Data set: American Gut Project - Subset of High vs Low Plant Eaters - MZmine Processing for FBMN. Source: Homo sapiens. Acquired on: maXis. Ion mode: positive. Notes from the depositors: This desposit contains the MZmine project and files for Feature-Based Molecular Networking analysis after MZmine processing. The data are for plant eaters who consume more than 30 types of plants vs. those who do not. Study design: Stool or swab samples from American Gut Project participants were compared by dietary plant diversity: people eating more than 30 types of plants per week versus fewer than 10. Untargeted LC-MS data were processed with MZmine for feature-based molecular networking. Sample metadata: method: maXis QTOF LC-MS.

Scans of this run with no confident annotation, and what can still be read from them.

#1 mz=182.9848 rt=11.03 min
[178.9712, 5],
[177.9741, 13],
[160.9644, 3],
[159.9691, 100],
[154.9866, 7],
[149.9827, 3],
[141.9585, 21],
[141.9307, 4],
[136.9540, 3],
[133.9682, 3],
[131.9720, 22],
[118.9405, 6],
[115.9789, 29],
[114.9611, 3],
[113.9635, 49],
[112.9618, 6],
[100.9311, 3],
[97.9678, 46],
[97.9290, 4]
Reads as inorganic or metal-containing ion. Confidence 0.80.

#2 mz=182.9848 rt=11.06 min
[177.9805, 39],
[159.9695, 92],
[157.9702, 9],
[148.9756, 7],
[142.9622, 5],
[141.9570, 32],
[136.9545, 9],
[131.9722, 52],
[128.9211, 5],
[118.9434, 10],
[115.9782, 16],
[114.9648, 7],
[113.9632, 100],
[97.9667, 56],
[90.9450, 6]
Reads as inorganic or metal-containing ion. Confidence 0.80.

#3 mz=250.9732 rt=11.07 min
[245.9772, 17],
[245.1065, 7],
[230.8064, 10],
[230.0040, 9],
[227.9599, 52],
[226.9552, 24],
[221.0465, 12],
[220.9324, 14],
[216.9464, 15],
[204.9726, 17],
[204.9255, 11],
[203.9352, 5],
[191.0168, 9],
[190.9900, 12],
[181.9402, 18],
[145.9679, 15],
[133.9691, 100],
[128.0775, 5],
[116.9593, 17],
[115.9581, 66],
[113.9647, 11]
Reads as inorganic or metal-containing ion. Confidence 0.65.

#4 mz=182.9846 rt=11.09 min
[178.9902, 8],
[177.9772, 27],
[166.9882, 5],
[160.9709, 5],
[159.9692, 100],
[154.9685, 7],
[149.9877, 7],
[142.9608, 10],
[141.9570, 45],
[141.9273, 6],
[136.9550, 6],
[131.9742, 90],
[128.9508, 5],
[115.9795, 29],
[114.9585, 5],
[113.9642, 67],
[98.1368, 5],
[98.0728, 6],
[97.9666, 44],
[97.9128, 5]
Reads as inorganic or metal-containing ion. Confidence 0.80.

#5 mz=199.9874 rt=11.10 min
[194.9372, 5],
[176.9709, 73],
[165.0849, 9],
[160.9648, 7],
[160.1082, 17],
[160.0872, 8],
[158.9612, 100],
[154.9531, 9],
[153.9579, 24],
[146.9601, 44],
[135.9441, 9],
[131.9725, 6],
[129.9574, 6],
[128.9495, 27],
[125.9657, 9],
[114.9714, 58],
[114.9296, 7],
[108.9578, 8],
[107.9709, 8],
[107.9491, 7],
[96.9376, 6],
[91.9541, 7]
Reads as inorganic or metal-containing ion. Confidence 0.80.

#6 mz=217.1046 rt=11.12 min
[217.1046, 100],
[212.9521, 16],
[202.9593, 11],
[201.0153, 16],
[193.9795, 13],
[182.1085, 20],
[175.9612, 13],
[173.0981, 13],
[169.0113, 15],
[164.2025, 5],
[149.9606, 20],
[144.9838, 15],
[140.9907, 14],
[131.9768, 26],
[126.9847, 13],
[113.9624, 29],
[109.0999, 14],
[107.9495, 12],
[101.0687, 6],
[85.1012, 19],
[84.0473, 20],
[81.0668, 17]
Low-mass fragments fit 109.0999 C8H13+, 85.1012 C6H13+. No confident formula. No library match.

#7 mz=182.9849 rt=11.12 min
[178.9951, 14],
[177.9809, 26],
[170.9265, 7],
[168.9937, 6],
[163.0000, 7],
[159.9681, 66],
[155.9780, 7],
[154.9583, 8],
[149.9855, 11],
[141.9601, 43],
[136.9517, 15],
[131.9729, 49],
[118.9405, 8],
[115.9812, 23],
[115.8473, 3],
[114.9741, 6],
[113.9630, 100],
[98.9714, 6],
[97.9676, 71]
Reads as inorganic or metal-containing ion. Confidence 0.80.

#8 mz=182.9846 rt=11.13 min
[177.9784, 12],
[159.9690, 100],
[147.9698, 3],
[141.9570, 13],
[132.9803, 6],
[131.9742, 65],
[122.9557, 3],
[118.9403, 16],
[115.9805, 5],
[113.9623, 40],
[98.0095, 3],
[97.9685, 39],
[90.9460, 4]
Reads as inorganic or metal-containing ion. Confidence 0.80.

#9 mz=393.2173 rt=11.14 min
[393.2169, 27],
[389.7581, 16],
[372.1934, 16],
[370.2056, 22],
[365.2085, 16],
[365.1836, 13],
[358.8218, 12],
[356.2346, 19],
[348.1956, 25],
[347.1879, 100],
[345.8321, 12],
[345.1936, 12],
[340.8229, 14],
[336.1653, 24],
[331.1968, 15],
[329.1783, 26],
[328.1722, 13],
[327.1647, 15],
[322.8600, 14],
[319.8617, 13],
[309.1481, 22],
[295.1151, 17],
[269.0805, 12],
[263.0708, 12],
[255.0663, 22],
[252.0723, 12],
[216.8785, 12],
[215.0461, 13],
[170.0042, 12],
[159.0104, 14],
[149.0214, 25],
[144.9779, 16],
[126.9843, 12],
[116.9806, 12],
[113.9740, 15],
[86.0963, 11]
Precursor loses C2H4 to 365.1836, CH3NO to 348.1956. Low-mass fragments fit 86.0963 C5H12N+. No confident formula. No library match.

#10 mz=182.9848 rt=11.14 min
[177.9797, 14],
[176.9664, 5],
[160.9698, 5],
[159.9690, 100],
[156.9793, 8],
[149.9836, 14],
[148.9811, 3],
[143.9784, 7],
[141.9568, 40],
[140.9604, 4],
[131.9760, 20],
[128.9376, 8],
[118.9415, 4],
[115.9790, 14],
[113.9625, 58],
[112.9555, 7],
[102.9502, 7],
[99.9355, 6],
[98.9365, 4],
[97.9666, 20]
Reads as inorganic or metal-containing ion. Confidence 0.80.

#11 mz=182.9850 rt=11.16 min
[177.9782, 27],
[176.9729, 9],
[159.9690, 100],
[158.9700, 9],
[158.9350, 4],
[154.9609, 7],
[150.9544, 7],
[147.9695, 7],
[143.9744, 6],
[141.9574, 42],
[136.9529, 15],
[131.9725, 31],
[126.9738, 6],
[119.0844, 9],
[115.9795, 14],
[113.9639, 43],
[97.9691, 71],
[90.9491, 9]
Reads as inorganic or metal-containing ion. Confidence 0.80.

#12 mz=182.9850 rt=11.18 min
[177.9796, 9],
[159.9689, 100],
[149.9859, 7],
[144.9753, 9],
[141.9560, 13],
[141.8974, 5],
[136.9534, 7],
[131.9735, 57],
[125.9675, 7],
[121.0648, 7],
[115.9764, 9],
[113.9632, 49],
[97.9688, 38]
Reads as inorganic or metal-containing ion. Confidence 0.80.

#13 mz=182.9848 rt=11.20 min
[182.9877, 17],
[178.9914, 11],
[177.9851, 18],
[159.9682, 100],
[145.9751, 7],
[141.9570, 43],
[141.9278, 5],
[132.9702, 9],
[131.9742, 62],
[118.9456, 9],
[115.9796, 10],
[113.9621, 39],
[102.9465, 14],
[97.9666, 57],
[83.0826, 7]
Reads as inorganic or metal-containing ion. Confidence 0.80.

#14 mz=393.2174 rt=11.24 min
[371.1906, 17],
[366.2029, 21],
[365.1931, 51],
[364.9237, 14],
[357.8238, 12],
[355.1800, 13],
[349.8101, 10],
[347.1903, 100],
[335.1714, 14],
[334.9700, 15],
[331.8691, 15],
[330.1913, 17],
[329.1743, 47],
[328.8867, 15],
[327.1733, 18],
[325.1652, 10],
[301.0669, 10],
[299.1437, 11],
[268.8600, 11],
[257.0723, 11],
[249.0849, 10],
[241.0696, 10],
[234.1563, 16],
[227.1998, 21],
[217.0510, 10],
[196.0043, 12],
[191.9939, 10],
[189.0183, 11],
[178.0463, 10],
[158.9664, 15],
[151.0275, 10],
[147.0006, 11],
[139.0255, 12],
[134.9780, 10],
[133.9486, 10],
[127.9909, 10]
Precursor loses HCN to 366.2029. No confident formula. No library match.

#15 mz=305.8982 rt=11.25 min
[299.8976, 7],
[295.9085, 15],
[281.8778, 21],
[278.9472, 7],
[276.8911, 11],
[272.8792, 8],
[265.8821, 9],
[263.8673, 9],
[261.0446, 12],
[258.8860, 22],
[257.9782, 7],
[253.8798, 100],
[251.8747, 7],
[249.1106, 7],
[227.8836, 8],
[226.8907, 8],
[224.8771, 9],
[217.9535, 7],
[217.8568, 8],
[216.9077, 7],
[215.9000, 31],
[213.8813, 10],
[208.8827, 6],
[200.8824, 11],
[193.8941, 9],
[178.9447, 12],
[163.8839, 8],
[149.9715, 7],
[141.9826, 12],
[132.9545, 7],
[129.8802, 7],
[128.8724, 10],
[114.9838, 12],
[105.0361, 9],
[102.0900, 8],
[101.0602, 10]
Reads as inorganic or metal-containing ion. Confidence 0.65.

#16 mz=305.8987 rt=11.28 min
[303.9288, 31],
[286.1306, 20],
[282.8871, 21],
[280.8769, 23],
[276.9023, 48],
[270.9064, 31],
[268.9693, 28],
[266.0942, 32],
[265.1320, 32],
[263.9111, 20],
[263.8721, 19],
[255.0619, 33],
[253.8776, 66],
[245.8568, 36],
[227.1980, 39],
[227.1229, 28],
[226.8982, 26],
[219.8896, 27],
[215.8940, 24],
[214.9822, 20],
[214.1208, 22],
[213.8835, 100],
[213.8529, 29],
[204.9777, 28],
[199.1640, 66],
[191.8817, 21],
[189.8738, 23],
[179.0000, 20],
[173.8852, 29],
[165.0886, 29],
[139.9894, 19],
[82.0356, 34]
Reads as inorganic or metal-containing ion. Confidence 0.65.
